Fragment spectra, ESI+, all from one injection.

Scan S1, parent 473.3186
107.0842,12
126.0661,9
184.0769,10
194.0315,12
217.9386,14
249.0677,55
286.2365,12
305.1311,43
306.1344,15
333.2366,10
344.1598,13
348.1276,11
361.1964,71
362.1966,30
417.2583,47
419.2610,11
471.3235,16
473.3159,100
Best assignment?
Ion formula probably C29H46O3P+. This scan alone may not settle the call. Observed at 12.1 min.

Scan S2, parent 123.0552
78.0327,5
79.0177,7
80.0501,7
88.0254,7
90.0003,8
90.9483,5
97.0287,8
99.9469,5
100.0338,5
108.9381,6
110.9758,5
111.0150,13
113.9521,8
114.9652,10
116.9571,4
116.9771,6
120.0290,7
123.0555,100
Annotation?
C6H7N2O+; most likely C6H6N2O as [M+H]+. No structure assigned. Observed at 13.3 min.

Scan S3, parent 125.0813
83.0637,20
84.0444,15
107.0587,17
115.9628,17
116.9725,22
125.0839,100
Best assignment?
Ion formula probably C5H9N4+. This spectrum alone may not be enough to confirm it. Observed at 11.8 min.

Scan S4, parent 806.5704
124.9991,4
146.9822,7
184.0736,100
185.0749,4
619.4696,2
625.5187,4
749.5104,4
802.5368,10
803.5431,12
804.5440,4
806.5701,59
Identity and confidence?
C46H81NO8P+; most likely C46H80NO8P as [M+H]+. No structure assigned. Class: Glycerophospholipids. Observed at 13.1 min.
Assigned peaks: 184.0736 C5H15NO4P+; 806.5701 C46H81NO8P+ (precursor)

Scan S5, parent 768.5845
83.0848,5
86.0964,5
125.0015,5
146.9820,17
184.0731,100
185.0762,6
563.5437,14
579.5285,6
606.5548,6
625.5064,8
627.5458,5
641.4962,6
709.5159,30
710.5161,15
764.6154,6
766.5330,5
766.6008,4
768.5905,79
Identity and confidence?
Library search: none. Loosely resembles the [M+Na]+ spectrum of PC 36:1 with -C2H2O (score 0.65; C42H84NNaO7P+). No confident formula. Mass differences fit C3H9N to 709.5159. Observed at 12.1 min.

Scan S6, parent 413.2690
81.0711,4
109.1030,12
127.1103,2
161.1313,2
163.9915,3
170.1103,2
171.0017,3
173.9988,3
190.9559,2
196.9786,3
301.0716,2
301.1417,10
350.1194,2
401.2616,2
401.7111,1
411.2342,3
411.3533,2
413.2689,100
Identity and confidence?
Ion formula probably C26H37O4+. This scan alone may not settle the call. Observed at 12.0 min.

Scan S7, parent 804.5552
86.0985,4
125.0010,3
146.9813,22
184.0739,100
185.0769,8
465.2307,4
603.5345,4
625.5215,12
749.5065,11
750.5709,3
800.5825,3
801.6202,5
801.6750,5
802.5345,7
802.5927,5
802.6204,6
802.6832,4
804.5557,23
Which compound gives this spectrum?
C46H79NO8P+; most likely C46H78NO8P as [M+H]+. No structure assigned. Class: Glycerophospholipids. This scan alone may not settle the call. Observed at 12.8 min.
Assigned peaks: 184.0739 C5H15NO4P+; 749.5065 C43H74O8P+ (loss of C3H5N); 804.5557 C46H79NO8P+ (precursor)

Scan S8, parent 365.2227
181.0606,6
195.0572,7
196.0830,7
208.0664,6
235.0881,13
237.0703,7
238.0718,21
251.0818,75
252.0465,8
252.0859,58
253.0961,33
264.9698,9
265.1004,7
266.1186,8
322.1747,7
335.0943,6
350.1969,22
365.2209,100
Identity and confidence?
C23H29N2O2+; most likely C23H28N2O2 as [M+H]+. No structure assigned. Observed at 11.1 min.
Possible structures for C23H28N2O2 [M+H]+ (probability): 1-(methylamino)-4-(octylamino)anthracene-9,10-dione, CCCCCCCCNc1ccc(NC)c2c1C(=O)c1ccccc1C2=O (19%); 1-(2-ethylhexylamino)-4-(methylamino)anthracene-9,10-dione, CCCCC(CC)CNc1ccc(NC)c2c1C(=O)c1ccccc1C2=O (8%); 1-(butylamino)-4-(3-methylbutylamino)anthracene-9,10-dione, CCCCNc1ccc(NCCC(C)C)c2c1C(=O)c1ccccc1C2=O (6%); CC(C)CNc1ccc(N(C)CC(C)C)c2c1C(=O)c1ccccc1C2=O (in silico) (3%); other (64%)
Assigned peaks: 235.0881 C15H11N2O+ (loss of C8H18O); 251.0818 C15H11N2O2+ (loss of C8H18); 253.0961 C15H13N2O2+ (loss of C8H16); 266.1186 C17H16NO2+ (loss of C6H13N); 350.1969 C22H26N2O2+•; 365.2209 C23H29N2O2+ (precursor)

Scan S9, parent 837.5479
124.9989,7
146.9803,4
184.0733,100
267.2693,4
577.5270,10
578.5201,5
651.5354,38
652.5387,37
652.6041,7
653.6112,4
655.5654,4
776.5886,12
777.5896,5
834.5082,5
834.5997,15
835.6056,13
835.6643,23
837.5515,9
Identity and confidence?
Probably PS 40:6, C46H78NO10P, as [M+H]+. The selected precursor is its M+1 isotope peak. Observed at 11.3 min.

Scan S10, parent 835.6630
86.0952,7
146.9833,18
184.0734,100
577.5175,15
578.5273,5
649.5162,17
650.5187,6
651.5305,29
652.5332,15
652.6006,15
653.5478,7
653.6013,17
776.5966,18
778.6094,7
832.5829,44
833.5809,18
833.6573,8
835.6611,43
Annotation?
Ion formula probably C47H93N2NaO6P+. Class: Sphingolipids. Observed at 12.2 min.
Assigned peaks: 146.9833 C4H4O4P+; 776.5966 C44H84NNaO6P+ (loss of C3H9N); 778.6094 C44H86NNaO6P+ (loss of C3H7N); 835.6611 C47H93N2NaO6P+ (precursor)

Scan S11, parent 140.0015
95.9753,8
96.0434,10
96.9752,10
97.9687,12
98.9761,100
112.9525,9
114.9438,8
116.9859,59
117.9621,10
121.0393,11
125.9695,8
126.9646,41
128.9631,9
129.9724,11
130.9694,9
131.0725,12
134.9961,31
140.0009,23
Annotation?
Reads as inorganic or metal-containing ion. This scan alone may not settle the call. Observed at 13.4 min.

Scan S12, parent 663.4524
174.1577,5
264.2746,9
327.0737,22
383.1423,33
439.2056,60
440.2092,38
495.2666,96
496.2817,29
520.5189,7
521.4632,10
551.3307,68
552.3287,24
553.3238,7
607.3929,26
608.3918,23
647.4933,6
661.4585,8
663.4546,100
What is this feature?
Likely Tris(2,4-di-tert-butylphenyl)phosphate, CC(C)(C)c1ccc(OP(=O)(Oc2ccc(C(C)(C)C)cc2C(C)(C)C)Oc2ccc(C(C)(C)C)cc2C(C)(C)C)c(C(C)(C)C)c1 or a close isomer (C42H63O4P, [M+H]+). Class: Organic phosphoric acids and derivatives. Observed at 12.5 min.
Possible structures for C42H63O4P [M+H]+ (probability): Tris(2,4-di-tert-butylphenyl)phosphate, CC(C)(C)c1ccc(OP(=O)(Oc2ccc(C(C)(C)C)cc2C(C)(C)C)Oc2ccc(C(C)(C)C)cc2C(C)(C)C)c(C(C)(C)C)c1 (40%); other (60%)
Assigned peaks: 383.1423 C22H24O4P+; 439.2056 C26H32O4P+; 440.2092 C26H33O4P+•; 495.2666 C30H40O4P+ (loss of C12H24); 551.3307 C34H48O4P+ (loss of C8H16); 607.3929 C38H56O4P+ (loss of C4H8); 663.4546 C42H64O4P+ (precursor)

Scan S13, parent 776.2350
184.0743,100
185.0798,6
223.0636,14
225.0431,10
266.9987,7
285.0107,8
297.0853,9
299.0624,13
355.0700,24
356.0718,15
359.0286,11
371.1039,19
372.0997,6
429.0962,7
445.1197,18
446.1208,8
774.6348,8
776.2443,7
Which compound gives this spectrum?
Reads as siloxane background ion. This scan alone may not settle the call. Observed at 13.1 min.

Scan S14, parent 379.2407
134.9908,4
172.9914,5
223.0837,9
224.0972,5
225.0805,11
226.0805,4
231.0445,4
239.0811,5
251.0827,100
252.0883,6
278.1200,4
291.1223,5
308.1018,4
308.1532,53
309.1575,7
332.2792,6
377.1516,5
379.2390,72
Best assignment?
C24H31N2O2+; most likely C24H30N2O2 as [M+H]+. No structure assigned. This scan alone may not settle the call. Observed at 11.6 min.
Possible structures for C24H30N2O2 [M+H]+ (probability): 1,4-bis(pentylamino)anthracene-9,10-dione, CCCCCNc1ccc(NCCCCC)c2c1C(=O)c1ccccc1C2=O (15%); CCCCCNc1ccc(NCCC(C)C)c2c1C(=O)c1ccccc1C2=O (in silico) (3%); other (82%)
Assigned peaks: 239.0811 C14H11N2O2+ (loss of C10H20); 251.0827 C15H11N2O2+ (loss of C9H20); 308.1532 C19H20N2O2+•; 379.2390 C24H31N2O2+ (precursor)

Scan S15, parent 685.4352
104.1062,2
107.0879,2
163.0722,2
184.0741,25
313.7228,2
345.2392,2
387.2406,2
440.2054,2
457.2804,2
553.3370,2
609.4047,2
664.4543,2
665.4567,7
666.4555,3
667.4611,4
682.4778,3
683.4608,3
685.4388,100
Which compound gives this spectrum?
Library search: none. No confident formula. Observed at 12.3 min.

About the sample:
Sample origin: Mus musculus
Instrument: maXis
Run details: health: autism spectrum disorder model
Study: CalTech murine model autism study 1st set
